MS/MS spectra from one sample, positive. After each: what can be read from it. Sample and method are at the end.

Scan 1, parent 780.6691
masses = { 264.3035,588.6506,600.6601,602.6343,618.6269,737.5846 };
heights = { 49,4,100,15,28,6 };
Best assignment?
Ion formula C47H90NO7+; adduct and structure open. A better scan would help confirm this. Observed at 24.0 min.

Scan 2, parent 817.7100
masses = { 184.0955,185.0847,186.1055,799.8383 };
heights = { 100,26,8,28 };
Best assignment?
Ion formula probably C47H98N2O6P+. A better scan would help confirm this. Observed at 24.4 min.

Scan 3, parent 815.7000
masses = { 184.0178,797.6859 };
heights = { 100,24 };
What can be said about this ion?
Ion formula probably C47H96N2O6P+. Observed at 24.6 min.

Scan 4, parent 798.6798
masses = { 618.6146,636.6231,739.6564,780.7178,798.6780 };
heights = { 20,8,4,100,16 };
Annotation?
Ion formula C47H92NO8+; adduct and structure open. A better scan would help confirm this. Much of the strong signal is not assigned to this ion. Observed at 24.0 min.

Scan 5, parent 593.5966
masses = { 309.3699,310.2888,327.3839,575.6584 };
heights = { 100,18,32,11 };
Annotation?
Ion formula probably C38H77N2O2+. A better scan would help confirm this. Much of the strong signal is not assigned to this ion. Observed at 24.0 min.

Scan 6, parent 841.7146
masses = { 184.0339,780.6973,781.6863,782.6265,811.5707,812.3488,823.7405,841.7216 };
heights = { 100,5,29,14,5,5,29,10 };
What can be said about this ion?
Ion formula probably C49H98N2O6P+. A better scan would help confirm this. Much of the strong signal is not assigned to this ion. Observed at 24.2 min.

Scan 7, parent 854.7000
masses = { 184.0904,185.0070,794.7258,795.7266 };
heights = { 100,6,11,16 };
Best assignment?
Ion formula probably C50H97NO7P+. A better scan would help confirm this. Much of the strong signal is not assigned to this ion. Observed at 24.1 min.

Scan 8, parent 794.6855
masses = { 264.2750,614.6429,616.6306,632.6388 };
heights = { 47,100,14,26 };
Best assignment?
Ion formula C48H92NO7+; adduct and structure open. A better scan would help confirm this. Observed at 24.5 min.

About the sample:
Acquired on: LTQ Velos ETD
Sample: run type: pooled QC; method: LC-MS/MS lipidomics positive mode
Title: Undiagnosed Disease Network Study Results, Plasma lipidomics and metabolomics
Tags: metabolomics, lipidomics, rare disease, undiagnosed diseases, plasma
